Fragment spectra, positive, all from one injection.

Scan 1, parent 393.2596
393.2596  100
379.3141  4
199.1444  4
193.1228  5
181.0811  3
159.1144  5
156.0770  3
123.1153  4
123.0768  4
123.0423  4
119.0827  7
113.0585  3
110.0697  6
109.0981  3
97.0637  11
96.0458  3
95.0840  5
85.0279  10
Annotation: Best ion formula, uncertain: C21H38NaO5+. RT 374 s.
Structure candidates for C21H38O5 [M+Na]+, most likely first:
CCOC(=O)C(C)(C)CCCCCC(=O)CCCC(C)(C)C(=O)OCC (in silico) 11%
none of these 89%

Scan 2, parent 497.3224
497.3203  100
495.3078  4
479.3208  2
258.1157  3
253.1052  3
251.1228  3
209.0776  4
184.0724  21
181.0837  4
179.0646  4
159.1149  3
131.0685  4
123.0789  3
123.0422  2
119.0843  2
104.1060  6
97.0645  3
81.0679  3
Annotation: Fragments with one fitting formula: 119.0843 C9H11+, 104.1060 C5H14NO+, 97.0645 C6H9O+. RT 412 s.

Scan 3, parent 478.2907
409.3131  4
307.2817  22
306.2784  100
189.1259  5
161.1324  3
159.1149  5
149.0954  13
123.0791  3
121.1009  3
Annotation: Assigned ions: 306.2784 C20H36NO+, 189.1259 C13H17O+, 149.0954 C10H13O+. [M+H]+ of C23H44NO7P; a weak lead is GP-NAE 18:2, CCCCCC=CCC=CCCCCCCCC(=O)NCCOP(=O)(O)OCC(O)CO or something close to it. Likely class: Glycerophospholipids. RT 371 s.
Structure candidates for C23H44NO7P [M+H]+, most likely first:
GP-NAE 18:2, CCCCCC=CCC=CCCCCCCCC(=O)NCCOP(=O)(O)OCC(O)CO 53%
CCCCCC=CCC=CCCCCCCCC(=O)C(CN)OP(=O)(O)OCC(O)CO 4%
none of these 43%

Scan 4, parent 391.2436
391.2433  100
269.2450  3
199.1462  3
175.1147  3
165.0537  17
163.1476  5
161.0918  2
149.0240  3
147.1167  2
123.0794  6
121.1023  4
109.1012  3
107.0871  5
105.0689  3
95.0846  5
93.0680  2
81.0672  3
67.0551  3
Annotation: Best ion formula, uncertain: C21H36NaO5+. RT 382 s.

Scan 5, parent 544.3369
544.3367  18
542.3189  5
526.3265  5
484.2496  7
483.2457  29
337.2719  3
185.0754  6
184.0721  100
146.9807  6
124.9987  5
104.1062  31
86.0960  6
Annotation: Main product ions: 184.0721 C5H15NO4P+, 104.1062 C5H14NO+. Likely the lipid LPC 20:4 (C28H50NO7P, [M+H]+). RT 385 s.

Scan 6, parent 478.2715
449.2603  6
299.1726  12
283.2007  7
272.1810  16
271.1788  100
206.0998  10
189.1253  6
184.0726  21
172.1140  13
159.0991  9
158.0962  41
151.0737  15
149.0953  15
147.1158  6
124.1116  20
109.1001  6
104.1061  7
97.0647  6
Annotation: Fragments with one fitting formula: 158.0962 C11H12N+, 149.0953 C10H13O+, 147.1158 C11H15+, 124.1116 C8H14N+, 109.1001 C8H13+, 104.1061 C5H14NO+, 97.0647 C6H9O+. Formula candidates: C25H40N3O4S+, score 0.14. RT 361 s.

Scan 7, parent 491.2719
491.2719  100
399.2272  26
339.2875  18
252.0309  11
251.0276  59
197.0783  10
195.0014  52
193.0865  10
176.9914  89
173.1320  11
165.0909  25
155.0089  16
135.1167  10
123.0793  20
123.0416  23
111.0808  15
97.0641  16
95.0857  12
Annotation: A weak lead: LPG O-16:1, C22H45O8P, [M+Na]+. This scan alone may not settle the call. RT 415 s.

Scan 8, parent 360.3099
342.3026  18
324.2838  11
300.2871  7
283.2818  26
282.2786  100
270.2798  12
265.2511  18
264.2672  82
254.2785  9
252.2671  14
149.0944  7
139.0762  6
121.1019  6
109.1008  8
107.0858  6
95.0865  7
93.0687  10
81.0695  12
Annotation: A weak lead: Cer 20:0;O3, C20H41NO4, [M+H]+. RT 402 s.

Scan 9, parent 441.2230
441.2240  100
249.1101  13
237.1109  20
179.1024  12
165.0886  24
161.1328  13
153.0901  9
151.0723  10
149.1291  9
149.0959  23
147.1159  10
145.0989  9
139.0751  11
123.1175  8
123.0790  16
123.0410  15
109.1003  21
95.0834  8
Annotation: Peaks explained: 237.1109 C13H17O4+, 165.0886 C8H14NaO2+, 149.0959 C10H13O+, 123.0790 C8H11O+, 123.0410 C5H8NaO2+, 109.1003 C8H13+. Best ion formula, uncertain: C24H34NaO6+. RT 415 s.

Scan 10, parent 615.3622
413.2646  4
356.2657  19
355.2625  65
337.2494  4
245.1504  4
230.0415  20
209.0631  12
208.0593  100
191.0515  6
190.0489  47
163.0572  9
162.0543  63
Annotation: Best ion formula, uncertain: C34H51N2O8+. Likely class: Steroids and steroid derivatives. RT 356 s.

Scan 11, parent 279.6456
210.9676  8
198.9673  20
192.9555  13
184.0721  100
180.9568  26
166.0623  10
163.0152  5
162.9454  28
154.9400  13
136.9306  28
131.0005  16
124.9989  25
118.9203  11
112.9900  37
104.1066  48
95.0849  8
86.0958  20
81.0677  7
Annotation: No confident match or formula. RT 386 s.

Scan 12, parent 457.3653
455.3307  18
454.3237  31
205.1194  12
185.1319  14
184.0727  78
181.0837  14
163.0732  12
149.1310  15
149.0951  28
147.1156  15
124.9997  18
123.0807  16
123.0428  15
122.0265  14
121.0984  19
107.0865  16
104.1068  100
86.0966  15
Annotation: Fragments with one fitting formula: 149.1310 C11H17+, 147.1156 C11H15+, 104.1068 C5H14NO+, 86.0966 C5H12N+. RT 371 s.

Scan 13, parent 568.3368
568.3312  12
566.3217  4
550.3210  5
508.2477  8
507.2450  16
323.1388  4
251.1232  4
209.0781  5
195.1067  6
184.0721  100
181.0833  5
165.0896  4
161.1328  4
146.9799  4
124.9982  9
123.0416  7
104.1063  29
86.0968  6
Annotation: Likely the lipid LPC 22:6 (C30H50NO7P, [M+H]+). This scan alone may not settle the call. RT 387 s.

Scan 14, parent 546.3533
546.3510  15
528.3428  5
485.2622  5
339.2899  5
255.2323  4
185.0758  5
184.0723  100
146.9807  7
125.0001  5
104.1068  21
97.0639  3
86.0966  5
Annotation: Likely the lipid LPC 20:3 (C28H52NO7P, [M+H]+). RT 400 s.

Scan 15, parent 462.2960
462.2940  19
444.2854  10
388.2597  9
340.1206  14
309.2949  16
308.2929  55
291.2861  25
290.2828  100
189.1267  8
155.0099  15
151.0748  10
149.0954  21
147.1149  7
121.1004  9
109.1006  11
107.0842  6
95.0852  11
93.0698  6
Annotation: Neutral losses: H2O to 444.2854. Assigned ions: 308.2929 C20H38NO+, 290.2828 C20H36N+, 149.0954 C10H13O+. Likely the lipid LPE O-18:3 (C23H44NO6P, [M+H]+). RT 390 s.

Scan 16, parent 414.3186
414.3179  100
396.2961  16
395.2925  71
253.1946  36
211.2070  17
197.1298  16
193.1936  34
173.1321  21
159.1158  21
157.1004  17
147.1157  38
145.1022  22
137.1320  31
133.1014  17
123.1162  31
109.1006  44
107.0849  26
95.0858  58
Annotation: Fragment formulas: 193.1936 C14H25+, 147.1157 C11H15+, 109.1006 C8H13+, 95.0858 C7H11+. Best ion formula, uncertain: C23H44NO5+. RT 359 s.

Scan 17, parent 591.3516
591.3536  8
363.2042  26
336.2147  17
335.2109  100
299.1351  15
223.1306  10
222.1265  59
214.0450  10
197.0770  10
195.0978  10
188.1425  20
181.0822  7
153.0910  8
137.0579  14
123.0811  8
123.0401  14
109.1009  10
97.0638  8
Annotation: Fragments with one fitting formula: 109.1009 C8H13+. RT 378 s.

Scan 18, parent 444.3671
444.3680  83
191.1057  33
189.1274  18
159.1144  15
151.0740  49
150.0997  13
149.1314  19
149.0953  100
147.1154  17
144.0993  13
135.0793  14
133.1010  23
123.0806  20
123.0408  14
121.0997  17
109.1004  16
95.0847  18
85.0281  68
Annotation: Fragments with one fitting formula: 149.1314 C11H17+, 149.0953 C10H13O+, 147.1154 C11H15+, 133.1010 C10H13+, 109.1004 C8H13+, 95.0847 C7H11+, 85.0281 C4H5O2+. Formula candidates: C25H50NO5+, score 0.69. RT 356 s.

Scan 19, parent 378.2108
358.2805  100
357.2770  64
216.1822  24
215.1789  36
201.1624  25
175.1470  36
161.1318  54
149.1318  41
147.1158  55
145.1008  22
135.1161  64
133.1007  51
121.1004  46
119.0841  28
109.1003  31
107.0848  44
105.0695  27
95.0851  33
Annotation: Best ion formula, uncertain: C17H32NO8+. The call may need more than this one scan. RT 363 s.

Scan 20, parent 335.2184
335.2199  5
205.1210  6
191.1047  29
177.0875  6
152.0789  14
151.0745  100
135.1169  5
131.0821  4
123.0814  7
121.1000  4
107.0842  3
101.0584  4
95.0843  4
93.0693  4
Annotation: Best ion formula, uncertain: C20H31O4+. This scan alone may not settle the call. RT 358 s.

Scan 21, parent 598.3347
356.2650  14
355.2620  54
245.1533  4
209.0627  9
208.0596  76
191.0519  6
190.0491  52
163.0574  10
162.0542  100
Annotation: Best ion formula, uncertain: C34H48NO8+. This ion alone may not settle the call. RT 356 s.

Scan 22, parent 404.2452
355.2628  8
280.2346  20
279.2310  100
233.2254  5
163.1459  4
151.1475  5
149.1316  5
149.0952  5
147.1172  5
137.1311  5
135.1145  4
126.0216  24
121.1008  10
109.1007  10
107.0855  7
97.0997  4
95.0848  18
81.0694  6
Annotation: A weak lead: FA 18:2;O amide of taurine, C20H37NO5S, [M+H]+. RT 353 s.

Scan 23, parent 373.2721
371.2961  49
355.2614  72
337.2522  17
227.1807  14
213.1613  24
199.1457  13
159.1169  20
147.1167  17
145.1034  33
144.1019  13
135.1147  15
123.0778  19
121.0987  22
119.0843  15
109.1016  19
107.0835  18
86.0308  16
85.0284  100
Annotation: Neutral losses: H2O to 355.2614. Composition C24H37O3+; not identified further. RT 355 s.

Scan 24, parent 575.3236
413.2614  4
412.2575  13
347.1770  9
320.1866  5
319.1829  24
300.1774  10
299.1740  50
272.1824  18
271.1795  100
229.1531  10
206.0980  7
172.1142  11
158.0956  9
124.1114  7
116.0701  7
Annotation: Fragments with one fitting formula: 158.0956 C11H12N+, 124.1114 C8H14N+, 116.0701 C5H10NO2+. Formula candidates: C30H47N4O5S+, score 0.09. RT 355 s.

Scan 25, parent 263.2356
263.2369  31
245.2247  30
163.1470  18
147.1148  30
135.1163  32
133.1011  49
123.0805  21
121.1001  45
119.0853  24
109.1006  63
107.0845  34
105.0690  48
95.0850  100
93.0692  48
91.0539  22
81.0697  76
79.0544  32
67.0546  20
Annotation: Neutral losses: H2O to 245.2247. Composition C18H31O+; not identified further. Likely class: Fatty Acyls. RT 404 s.

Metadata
Organism: Mus musculus
MS platform: maXis
Preparation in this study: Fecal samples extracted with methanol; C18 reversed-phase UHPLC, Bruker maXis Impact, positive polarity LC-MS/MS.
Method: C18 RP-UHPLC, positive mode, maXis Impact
Material: feces
Extract: methanol
Study: SEED Mouse Fecal
